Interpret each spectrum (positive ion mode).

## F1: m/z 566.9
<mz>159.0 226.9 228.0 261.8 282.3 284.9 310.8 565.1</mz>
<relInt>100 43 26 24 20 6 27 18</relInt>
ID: Reads as inorganic or metal-containing ion. tR 11.2 min.

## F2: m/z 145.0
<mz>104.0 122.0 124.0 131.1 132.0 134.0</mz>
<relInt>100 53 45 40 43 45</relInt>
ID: Reads as inorganic or metal-containing ion. tR 11.3 min.

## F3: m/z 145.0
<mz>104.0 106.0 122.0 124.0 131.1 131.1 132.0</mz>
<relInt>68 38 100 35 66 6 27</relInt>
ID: Reads as inorganic or metal-containing ion. tR 12.2 min.

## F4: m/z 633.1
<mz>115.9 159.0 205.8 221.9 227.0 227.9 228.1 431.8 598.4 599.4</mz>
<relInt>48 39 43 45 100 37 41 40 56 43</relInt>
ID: Ion formula probably C27H30NaO16+. This ion alone may not settle the call. tR 12.2 min.

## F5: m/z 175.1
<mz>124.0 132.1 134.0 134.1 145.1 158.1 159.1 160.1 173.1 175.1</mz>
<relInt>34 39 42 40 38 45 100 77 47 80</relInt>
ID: Ion formula probably C11H15N2+. tR 12.5 min.

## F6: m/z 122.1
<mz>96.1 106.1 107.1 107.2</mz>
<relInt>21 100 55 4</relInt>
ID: Ion C8H12N+, likely [M+H]+ of C8H11N; structure open. tR 12.5 min.
Possible structures for C8H11N [M+H]+ (probability): N,N-Dimethylaniline, CN(C)c1ccccc1, p=0.37 | not listed, p=0.63

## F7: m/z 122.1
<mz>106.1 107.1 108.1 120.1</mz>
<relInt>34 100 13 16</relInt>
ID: Tentatively N,N-Dimethylaniline, CN(C)c1ccccc1 or a related isomer (C8H11N, [M+H]+). Class: Pyridines and derivatives. tR 12.9 min.
Possible structures for C8H11N [M+H]+ (probability): N,N-Dimethylaniline, CN(C)c1ccccc1, p=0.44 | 2,4,6-Trimethylpyridine, Cc1cc(C)nc(C)c1, p=0.05 | not listed, p=0.51

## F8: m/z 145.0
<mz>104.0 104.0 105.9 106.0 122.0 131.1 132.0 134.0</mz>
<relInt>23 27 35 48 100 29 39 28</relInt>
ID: Reads as inorganic or metal-containing ion. tR 13.1 min.

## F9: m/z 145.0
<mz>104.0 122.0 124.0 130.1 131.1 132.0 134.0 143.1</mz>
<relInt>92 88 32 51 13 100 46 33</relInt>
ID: Reads as inorganic or metal-containing ion. tR 13.7 min.

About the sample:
Acquired on: impact
Run details: run type: blank
Dataset: Psychotria Plant Extracts
Keywords: Psychotria, Plant
MassIVE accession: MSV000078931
